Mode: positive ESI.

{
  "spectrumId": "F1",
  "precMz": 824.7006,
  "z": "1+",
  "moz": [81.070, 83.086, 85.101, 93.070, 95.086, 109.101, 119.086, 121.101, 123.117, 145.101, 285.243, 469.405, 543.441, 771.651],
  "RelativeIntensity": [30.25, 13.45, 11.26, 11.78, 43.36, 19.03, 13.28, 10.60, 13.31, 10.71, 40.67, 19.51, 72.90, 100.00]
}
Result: Low-mass fragments fit 145.101 C11H13+, 123.117 C9H15+, 121.101 C9H13+, 119.086 C9H11+, 109.101 C8H13+, 95.086 C7H11+, 93.070 C7H9+, 85.101 C6H13+, 83.086 C6H11+, 81.070 C6H9+. RT = 12.6 min

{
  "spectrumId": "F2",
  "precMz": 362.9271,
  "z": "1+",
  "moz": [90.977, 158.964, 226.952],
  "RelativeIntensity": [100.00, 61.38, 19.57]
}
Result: Likely inorganic or metal-containing ion. Confidence 0.80. RT = 12.6 min

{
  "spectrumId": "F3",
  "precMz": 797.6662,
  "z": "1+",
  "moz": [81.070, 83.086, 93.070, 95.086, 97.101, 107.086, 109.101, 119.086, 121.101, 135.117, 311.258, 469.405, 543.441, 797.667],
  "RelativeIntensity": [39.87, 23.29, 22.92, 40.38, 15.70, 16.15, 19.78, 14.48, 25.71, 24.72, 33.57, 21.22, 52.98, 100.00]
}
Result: Ion formula probably C51H89O6+. RT = 12.6 min.
Fragment ions: 81.070 C6H9+; 83.086 C6H11+; 93.070 C7H9+; 95.086 C7H11+; 97.101 C7H13+; 107.086 C8H11+; 109.101 C8H13+; 119.086 C9H11+; 121.101 C9H13+; 135.117 C10H15+; 311.258 C19H35O3+; 469.405 C32H53O2+; 543.441 C35H59O4+; 797.667 C51H89O6+ precursor

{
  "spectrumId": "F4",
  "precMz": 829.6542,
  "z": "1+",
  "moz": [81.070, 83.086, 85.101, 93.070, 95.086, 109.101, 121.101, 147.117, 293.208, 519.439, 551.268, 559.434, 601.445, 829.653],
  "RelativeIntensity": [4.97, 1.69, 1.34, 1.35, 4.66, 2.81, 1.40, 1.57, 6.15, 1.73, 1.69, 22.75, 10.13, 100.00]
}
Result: Ion formula probably C51H89O8+. Another ion of the same compound would help confirm this. RT = 12.6 min

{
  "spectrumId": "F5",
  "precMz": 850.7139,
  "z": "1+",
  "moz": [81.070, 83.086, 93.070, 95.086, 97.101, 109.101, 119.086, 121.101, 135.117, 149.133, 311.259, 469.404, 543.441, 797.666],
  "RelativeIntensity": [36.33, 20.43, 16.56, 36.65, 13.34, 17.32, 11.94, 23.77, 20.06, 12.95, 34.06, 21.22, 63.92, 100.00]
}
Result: Low-mass fragments fit 149.133 C11H17+, 135.117 C10H15+, 121.101 C9H13+, 119.086 C9H11+, 109.101 C8H13+, 97.101 C7H13+, 95.086 C7H11+, 93.070 C7H9+, 83.086 C6H11+, 81.070 C6H9+. RT = 12.6 min

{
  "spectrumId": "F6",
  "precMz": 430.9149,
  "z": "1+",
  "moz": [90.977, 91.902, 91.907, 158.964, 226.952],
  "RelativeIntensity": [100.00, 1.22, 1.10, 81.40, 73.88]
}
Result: Reads as salt cluster ion (C6H6O12Na7+). Confidence 0.84. RT = 12.6 min

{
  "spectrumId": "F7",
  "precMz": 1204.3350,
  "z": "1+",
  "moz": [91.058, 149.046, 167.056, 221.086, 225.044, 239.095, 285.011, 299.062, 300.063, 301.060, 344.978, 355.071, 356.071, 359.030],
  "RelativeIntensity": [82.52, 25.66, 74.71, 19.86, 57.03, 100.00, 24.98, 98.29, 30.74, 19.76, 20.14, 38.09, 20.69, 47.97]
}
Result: Low-mass fragments fit 149.046 C6H5N4O+. RT = 12.6 min

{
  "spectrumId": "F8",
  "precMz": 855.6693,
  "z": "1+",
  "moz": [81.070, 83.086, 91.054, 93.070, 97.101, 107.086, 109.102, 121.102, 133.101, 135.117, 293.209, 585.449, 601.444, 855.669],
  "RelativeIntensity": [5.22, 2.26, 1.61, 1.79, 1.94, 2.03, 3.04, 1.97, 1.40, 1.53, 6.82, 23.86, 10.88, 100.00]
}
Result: Low-mass fragments fit 135.117 C10H15+, 133.101 C10H13+, 121.102 C9H13+, 109.102 C8H13+, 107.086 C8H11+, 97.101 C7H13+, 93.070 C7H9+, 91.054 C7H7+, 83.086 C6H11+, 81.070 C6H9+. RT = 12.6 min

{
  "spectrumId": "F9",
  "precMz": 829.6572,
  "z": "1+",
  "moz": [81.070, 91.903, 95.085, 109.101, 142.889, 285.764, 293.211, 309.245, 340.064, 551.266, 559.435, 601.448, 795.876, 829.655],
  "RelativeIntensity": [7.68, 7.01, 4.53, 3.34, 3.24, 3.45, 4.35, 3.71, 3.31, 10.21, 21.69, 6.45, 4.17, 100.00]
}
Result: Ion formula probably C51H89O8+. Another ion of the same compound would help confirm this. Confidence 0.58. RT = 12.6 min.
Fragment ions: 81.070 C6H9+; 95.085 C7H11+; 109.101 C8H13+; 293.211 C18H29O3+; 559.435 C35H59O5+; 601.448 C37H61O6+; 829.655 C51H89O8+ precursor

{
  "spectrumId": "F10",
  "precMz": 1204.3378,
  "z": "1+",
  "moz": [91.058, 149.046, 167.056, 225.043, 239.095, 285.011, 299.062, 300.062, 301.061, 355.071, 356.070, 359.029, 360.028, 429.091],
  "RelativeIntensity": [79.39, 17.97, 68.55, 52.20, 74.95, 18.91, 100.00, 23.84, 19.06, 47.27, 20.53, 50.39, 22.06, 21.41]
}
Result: Likely siloxane background ion. Confidence 0.95. RT = 12.7 min

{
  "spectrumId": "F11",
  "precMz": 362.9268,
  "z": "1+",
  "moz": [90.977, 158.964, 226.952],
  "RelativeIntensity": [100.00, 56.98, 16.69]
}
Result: Reads as salt cluster ion (C5H5O10Na6+). Confidence 0.94. RT = 12.7 min

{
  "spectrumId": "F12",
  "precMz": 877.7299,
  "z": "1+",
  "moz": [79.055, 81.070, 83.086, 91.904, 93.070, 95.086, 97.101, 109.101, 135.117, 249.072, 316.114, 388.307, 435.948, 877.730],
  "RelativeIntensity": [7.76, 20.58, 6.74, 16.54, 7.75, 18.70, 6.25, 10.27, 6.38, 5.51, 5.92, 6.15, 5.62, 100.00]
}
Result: Ion formula probably C57H97O6+. Confidence 0.81. RT = 12.7 min.
Fragment ions: 79.055 C6H7+; 81.070 C6H9+; 83.086 C6H11+; 93.070 C7H9+; 95.086 C7H11+; 97.101 C7H13+; 109.101 C8H13+; 135.117 C10H15+; 877.730 C57H97O6+ precursor

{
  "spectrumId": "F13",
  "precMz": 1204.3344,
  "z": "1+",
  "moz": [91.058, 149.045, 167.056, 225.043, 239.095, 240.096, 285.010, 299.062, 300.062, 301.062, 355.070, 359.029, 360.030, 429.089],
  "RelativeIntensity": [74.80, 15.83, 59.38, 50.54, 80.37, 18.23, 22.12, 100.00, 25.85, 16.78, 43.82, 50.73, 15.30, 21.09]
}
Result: Likely siloxane background ion. Confidence 0.95. RT = 12.7 min

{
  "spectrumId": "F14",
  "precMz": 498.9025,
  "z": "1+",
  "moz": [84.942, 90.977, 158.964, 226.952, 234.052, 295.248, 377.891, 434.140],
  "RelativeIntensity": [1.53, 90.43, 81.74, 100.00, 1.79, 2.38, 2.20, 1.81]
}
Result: Reads as salt cluster ion (C7H3O10F6Na6+). Confidence 0.96. RT = 12.7 min

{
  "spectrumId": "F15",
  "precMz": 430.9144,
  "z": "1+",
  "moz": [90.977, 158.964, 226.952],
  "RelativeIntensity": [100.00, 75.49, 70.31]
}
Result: Reads as salt cluster ion (C6H6O12Na7+). Confidence 0.84. RT = 12.7 min

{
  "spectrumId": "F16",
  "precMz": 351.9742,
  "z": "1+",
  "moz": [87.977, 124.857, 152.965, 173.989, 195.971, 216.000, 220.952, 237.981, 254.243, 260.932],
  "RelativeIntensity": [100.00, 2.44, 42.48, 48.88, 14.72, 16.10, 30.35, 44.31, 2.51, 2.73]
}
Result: Likely inorganic or metal-containing ion. Confidence 0.80. RT = 12.7 min

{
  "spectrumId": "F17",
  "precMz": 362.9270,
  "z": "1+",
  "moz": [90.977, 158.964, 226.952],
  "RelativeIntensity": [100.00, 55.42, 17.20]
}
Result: Reads as salt cluster ion (C5H5O10Na6+). Confidence 0.94. RT = 12.8 min

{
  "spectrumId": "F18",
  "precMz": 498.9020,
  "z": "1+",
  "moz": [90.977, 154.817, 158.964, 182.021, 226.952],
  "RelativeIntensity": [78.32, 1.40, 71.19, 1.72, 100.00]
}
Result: Reads as salt cluster ion (C7H3O10F6Na6+). Confidence 0.96. RT = 12.8 min

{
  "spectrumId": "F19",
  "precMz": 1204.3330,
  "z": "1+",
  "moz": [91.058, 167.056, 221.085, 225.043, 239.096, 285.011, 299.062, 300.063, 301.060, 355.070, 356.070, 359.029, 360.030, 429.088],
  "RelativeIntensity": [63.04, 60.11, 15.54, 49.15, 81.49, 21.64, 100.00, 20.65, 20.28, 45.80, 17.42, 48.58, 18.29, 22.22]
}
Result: Likely siloxane background ion. Confidence 0.95. RT = 12.8 min

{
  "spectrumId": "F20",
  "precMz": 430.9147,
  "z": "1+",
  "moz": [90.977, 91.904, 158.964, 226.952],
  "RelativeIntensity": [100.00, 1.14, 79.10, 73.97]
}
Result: Reads as salt cluster ion (C6H6O12Na7+). Confidence 0.84. RT = 12.8 min

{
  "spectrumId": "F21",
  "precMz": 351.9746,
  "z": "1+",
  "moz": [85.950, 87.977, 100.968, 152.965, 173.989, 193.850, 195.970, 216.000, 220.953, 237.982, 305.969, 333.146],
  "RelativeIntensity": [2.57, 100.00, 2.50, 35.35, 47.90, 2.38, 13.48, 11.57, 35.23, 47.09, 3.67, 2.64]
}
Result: Likely inorganic or metal-containing ion. Confidence 0.80. RT = 12.8 min

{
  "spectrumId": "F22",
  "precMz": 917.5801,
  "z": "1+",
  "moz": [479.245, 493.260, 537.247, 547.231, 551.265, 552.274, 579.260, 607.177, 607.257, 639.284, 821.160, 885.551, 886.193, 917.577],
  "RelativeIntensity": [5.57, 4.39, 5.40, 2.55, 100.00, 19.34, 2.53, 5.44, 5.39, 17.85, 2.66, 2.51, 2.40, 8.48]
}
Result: Ion formula probably C56H77N4O7+. Confidence 0.68. RT = 12.8 min.
Fragment ions: 551.265 C33H35N4O4+; 552.274 C35H38NO5+; 639.284 C36H39N4O7+; 917.577 C56H77N4O7+ precursor
Chance of each structure for C56H76N4O7 [M+H]+: C=Cc1c(C)c2cc3nc(c4c5nc(cc6[nH]c(cc1[nH]2)c(C)c6CC)C(C)=C5C(=O)OC4(OC)C(=O)OC)C(CCC(=O)OCC=C(C)CCCC(C)CCCC(C)CCCC(C)C)C3C 0.11; C=Cc1c2[nH]c(c1C)C=C1N=C(C(=C(O)C(=O)OC)C3=NC(=CC4=NC(=C2)C(C)=C4CC)C(C)=C3C(=O)OC)C(CCC(=O)OCC=C(C)CCCC(C)CCCC(C)CCCC(C)C)C1C 0.06; other 0.83

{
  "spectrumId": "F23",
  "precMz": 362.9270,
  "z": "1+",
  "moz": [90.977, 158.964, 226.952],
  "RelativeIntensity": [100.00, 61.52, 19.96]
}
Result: Likely inorganic or metal-containing ion. Confidence 0.80. RT = 12.8 min

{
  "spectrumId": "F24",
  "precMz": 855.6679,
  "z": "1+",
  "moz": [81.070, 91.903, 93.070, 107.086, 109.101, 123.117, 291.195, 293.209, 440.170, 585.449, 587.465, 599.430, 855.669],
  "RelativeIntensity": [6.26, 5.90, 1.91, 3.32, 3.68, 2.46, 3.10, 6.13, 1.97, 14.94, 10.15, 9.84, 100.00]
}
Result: Low-mass fragments fit 123.117 C9H15+, 109.101 C8H13+, 107.086 C8H11+, 93.070 C7H9+, 81.070 C6H9+. RT = 12.9 min

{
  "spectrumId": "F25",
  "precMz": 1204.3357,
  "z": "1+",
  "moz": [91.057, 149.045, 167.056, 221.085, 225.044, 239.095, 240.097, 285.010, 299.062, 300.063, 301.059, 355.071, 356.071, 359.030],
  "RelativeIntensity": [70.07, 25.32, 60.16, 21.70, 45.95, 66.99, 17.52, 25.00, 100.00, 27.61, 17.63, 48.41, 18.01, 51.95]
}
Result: Likely siloxane background ion. Confidence 0.95. RT = 12.9 min

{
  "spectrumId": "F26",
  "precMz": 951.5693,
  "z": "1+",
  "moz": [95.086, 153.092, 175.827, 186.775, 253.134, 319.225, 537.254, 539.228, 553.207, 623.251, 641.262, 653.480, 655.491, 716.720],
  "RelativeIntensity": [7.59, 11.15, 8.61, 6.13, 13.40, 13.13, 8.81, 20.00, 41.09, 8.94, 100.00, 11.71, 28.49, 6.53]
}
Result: Low-mass fragments fit 153.092 C9H13O2+, 95.086 C7H11+. RT = 12.9 min

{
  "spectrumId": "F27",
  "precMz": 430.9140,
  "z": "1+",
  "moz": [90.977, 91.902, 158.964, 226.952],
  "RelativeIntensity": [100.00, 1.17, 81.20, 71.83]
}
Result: Reads as salt cluster ion (C6H6O12Na7+). Confidence 0.84. RT = 12.9 min

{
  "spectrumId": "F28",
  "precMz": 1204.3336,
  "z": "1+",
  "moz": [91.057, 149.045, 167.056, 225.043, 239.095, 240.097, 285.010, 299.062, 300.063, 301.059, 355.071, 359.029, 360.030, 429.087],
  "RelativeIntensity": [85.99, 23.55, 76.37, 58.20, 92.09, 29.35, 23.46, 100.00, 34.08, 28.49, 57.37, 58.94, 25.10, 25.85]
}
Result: Likely siloxane background ion. Confidence 0.95. RT = 12.9 min

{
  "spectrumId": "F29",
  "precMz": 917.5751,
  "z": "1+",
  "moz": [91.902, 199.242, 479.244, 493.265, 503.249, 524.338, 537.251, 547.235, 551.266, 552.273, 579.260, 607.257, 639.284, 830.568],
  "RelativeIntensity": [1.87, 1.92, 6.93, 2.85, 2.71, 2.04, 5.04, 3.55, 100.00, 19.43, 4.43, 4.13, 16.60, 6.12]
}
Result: Ion formula probably C56H77N4O7+. Confidence 0.68. RT = 12.9 min.
Fragment ions: 537.251 C32H33N4O4+; 551.266 C33H35N4O4+; 552.273 C30H38N3O7+; 579.260 C34H35N4O5+; 639.284 C36H39N4O7+
Chance of each structure for C56H76N4O7 [M+H]+: C=Cc1c(C)c2cc3nc(c4c5nc(cc6[nH]c(cc1[nH]2)c(C)c6CC)C(C)=C5C(=O)OC4(OC)C(=O)OC)C(CCC(=O)OCC=C(C)CCCC(C)CCCC(C)CCCC(C)C)C3C 0.12; C=Cc1c2[nH]c(c1C)C=C1N=C(C(=C(O)C(=O)OC)C3=NC(=CC4=NC(=C2)C(C)=C4CC)C(C)=C3C(=O)OC)C(CCC(=O)OCC=C(C)CCCC(C)CCCC(C)CCCC(C)C)C1C 0.06; other 0.82

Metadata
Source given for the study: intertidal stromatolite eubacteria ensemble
Acquired on: Q Exactive
Preparation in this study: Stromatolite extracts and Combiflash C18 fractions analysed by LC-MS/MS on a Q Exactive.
Sample metadata: setting: intertidal pool
Dataset: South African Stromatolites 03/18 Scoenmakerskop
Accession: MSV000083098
